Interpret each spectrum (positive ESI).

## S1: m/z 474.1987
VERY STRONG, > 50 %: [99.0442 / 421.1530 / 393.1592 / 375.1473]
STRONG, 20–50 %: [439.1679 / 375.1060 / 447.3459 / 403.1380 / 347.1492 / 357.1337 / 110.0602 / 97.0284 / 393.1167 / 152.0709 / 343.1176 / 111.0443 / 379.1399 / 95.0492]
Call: Best ion formula, uncertain: C21H32NO11+. Observed at 4.2 min.
Peak assignments: 95.0492 C6H7O+ | 97.0284 C5H5O2+ | 99.0442 C5H7O2+ | 111.0443 C6H7O2+ | 152.0709 C8H10NO2+ | 343.1176 C19H19O6+ loss of C2H13NO5 | 347.1492 C19H23O6+ loss of C2H9NO5 | 357.1337 C20H21O6+ loss of CH11NO5 | 379.1399 C19H23O8+ loss of C2H9NO3 | 403.1380 C21H23O8+ loss of H9NO3

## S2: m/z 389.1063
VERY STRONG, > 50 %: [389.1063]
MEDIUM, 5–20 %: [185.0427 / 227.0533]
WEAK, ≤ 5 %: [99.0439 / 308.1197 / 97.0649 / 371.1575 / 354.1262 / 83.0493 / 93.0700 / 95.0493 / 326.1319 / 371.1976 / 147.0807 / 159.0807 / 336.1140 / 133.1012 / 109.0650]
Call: Likely formula C14H22O11 ([M+Na]+, ion C14H22NaO11+). This ion alone may not settle the call. Observed at 4.0 min.
Peak assignments: 83.0493 C5H7O+ | 93.0700 C7H9+ | 95.0493 C6H7O+ | 97.0649 C6H9O+ | 99.0439 C5H7O2+ | 109.0650 C7H9O+ | 133.1012 C10H13+ | 147.0807 C10H11O+ | 159.0807 C11H11O+ | 185.0427 C6H10NaO5+ | 227.0533 C8H12NaO6+ loss of C6H10O5 | 389.1063 C14H22NaO11+ precursor

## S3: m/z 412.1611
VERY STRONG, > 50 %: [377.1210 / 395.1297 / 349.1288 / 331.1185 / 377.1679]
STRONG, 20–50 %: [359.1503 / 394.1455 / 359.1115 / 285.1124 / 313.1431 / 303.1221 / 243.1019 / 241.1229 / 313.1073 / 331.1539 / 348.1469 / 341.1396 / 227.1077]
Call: Composition C19H26NO9+; not identified further. Observed at 4.1 min.

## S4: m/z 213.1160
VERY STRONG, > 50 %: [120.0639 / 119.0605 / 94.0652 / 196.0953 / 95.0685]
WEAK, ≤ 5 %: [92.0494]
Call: Low-mass fragments fit 94.0652 C6H8N+. Observed at 4.0 min.

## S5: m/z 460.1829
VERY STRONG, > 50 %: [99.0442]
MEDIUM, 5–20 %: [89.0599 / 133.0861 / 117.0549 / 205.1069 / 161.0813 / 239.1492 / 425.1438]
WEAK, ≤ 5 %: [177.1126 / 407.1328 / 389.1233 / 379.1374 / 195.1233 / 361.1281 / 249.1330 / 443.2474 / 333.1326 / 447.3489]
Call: Likely formula C20H26O11 ([M+NH4]+, ion C20H30NO11+). Observed at 4.1 min.
Peak assignments: 89.0599 C4H9O2+ | 99.0442 C5H7O2+ | 117.0549 C5H9O3+ | 133.0861 C6H13O3+ | 161.0813 C7H13O4+ | 177.1126 C8H17O4+ | 205.1069 C9H17O5+ | 239.1492 C10H23O6+ | 389.1233 C20H21O8+ loss of H9NO3 | 425.1438 C20H25O10+ loss of H2O + NH3

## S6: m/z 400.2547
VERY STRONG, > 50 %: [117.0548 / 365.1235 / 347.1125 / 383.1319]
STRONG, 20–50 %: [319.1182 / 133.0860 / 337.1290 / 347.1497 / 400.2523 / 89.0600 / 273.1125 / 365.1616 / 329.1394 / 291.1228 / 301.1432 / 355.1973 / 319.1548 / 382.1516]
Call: Best ion formula, uncertain: C17H38NO9+. Much of the strong signal is not assigned to this ion. Observed at 4.1 min.

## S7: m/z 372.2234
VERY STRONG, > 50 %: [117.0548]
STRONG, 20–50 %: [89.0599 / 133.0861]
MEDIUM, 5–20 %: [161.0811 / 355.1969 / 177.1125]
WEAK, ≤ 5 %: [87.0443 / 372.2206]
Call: Likely COC(=O)COCCOCCOCCOCCOCCOCCO (C15H30O9, [M+NH4]+). Class: Carboxylic acids and derivatives. Observed at 4.0 min.
Structure candidates for C15H30O9 [M+NH4]+, most likely first: COC(=O)COCCOCCOCCOCCOCCOCCO 0.73 | O=C(O)CCOCCOCCOCCOCCOCCOCCO 0.05 | none of these 0.22
Peak assignments: 89.0599 C4H9O2+ (*CCOCCO) | 117.0548 C5H9O3+ | 133.0861 C6H13O3+ (*CCOCCOCCO) | 161.0811 C7H13O4+ | 177.1125 C8H17O4+ (*CCOCCOCCOCCO) | 355.1969 C15H31O9+ loss of NH3 | 372.2206 C15H34NO9+ precursor

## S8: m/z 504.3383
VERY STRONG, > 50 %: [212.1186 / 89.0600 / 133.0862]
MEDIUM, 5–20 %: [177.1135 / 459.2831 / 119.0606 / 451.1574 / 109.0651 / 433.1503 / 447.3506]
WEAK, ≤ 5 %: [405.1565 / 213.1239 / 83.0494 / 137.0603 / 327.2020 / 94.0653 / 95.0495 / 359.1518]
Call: Best ion formula, uncertain: C22H50NO11+. Observed at 4.1 min.

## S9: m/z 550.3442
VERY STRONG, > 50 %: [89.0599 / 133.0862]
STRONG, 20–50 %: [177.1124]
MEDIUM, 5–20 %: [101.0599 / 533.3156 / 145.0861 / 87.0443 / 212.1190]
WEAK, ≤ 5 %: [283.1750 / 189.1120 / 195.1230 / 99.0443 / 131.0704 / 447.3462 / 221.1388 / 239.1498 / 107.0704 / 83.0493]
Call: [M+NH4]+ of C23H48O13; a weak lead is OCCOCCOCCOCC(COCCOCCO)(COCCOCCO)COCCOCCO or something close to it. Observed at 4.0 min.
Peak assignments: 87.0443 C4H7O2+ | 89.0599 C4H9O2+ | 101.0599 C5H9O2+ | 133.0862 C6H13O3+ | 145.0861 C7H13O3+ | 177.1124 C8H17O4+ | 189.1120 C9H17O4+ | 283.1750 C12H27O7+

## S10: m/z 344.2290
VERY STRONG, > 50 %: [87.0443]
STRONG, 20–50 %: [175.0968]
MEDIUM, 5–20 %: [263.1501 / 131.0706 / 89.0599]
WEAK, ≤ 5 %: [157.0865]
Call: Tentatively heptaethylene glycol, OCCOCCOCCOCCOCCOCCOCCO (C14H30O8, [M+NH4]+). Observed at 4.0 min.
Structure candidates for C14H30O8 [M+NH4]+, most likely first: heptaethylene glycol, OCCOCCOCCOCCOCCOCCOCCO 0.69 | none of these 0.31
Peak assignments: 87.0443 C4H7O2+ | 89.0599 C4H9O2+ | 131.0706 C6H11O3+ | 175.0968 C8H15O4+ loss of C6H19NO4 | 263.1501 C12H23O6+ loss of C2H11NO2

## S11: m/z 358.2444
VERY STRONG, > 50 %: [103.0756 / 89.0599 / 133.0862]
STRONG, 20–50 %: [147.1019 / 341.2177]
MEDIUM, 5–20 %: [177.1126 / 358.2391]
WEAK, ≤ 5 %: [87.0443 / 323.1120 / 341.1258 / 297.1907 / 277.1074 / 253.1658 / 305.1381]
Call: Likely COCCOCCOCCOCCOCCOCCOCCO (C15H32O8, [M+NH4]+). Observed at 4.0 min.
Structure candidates for C15H32O8 [M+NH4]+, most likely first: COCCOCCOCCOCCOCCOCCOCCO 0.76 | none of these 0.24
Peak assignments: 89.0599 C4H9O2+ | 103.0756 C5H11O2+ (*CCOCCOC) | 133.0862 C6H13O3+ | 147.1019 C7H15O3+ (*CCOCCOCCOC) | 177.1126 C8H17O4+ loss of C7H19NO4 | 341.2177 C15H33O8+ loss of NH3

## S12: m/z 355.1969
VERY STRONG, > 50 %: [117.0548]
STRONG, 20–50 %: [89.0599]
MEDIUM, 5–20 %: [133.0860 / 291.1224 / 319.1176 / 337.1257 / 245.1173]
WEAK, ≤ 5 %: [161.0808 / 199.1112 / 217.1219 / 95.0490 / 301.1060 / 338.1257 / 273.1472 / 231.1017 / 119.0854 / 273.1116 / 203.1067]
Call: [M+H]+ of C15H30O9; a weak lead is COC(=O)COCCOCCOCCOCCOCCOCCO or something close to it. Observed at 4.1 min.
Structure candidates for C15H30O9 [M+H]+, most likely first: COC(=O)COCCOCCOCCOCCOCCOCCO 0.27 | none of these 0.73
Peak assignments: 89.0599 C4H9O2+ | 117.0548 C5H9O3+ | 133.0860 C6H13O3+ | 161.0808 C7H13O4+ loss of C8H18O5

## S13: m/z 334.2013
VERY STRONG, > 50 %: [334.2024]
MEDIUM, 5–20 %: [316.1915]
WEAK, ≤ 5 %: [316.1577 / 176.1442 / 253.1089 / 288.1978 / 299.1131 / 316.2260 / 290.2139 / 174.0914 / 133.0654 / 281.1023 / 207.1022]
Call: Likely formula C19H27NO4 ([M+H]+, ion C19H28NO4+). Observed at 4.0 min.
Peak assignments: 133.0654 C9H9O+ | 174.0914 C11H12NO+ loss of C8H16O3 | 176.1442 C12H18N+ loss of C7H10O4 | 316.1915 C19H26NO3+ loss of H2O | 334.2024 C19H28NO4+ precursor

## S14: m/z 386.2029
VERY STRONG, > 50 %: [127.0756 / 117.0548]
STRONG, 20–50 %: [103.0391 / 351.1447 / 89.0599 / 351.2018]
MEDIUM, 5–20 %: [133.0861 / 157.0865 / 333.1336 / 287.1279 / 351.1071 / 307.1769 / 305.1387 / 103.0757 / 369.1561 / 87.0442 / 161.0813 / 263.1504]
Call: Best ion formula, uncertain: C15H32NO10+. Observed at 4.2 min.
Peak assignments: 87.0442 C4H7O2+ | 89.0599 C4H9O2+ | 103.0391 C4H7O3+ | 103.0757 C5H11O2+ | 117.0548 C5H9O3+ | 127.0756 C7H11O2+ | 133.0861 C6H13O3+ | 157.0865 C8H13O3+ | 161.0813 C7H13O4+

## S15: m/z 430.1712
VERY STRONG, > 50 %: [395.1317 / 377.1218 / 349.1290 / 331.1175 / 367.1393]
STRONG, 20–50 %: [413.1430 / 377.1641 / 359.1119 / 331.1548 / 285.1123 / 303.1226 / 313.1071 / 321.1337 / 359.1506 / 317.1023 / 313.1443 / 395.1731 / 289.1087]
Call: Likely formula C19H24O10 ([M+NH4]+, ion C19H28NO10+). Observed at 4.1 min.
Peak assignments: 285.1123 C17H17O4+ loss of C2H11NO6 | 303.1226 C17H19O5+ loss of C2H9NO5 | 313.1071 C18H17O5+ loss of CH11NO5 | 317.1023 C17H17O6+ loss of C2H11NO4 | 321.1337 C17H21O6+ loss of C2H7NO4 | 331.1175 C18H19O6+ loss of CH9NO4 | 349.1290 C18H21O7+ loss of CH7NO3 | 359.1119 C19H19O7+ loss of H9NO3 | 367.1393 C18H23O8+ loss of CH5NO2

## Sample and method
Species named by the depositors: Coral reef
Material: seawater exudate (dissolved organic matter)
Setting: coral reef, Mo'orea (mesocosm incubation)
Study: IIN - Coral Reef Metabolites Moorea
Tags: GNPS, iin, coral reef, Moorea
Accession: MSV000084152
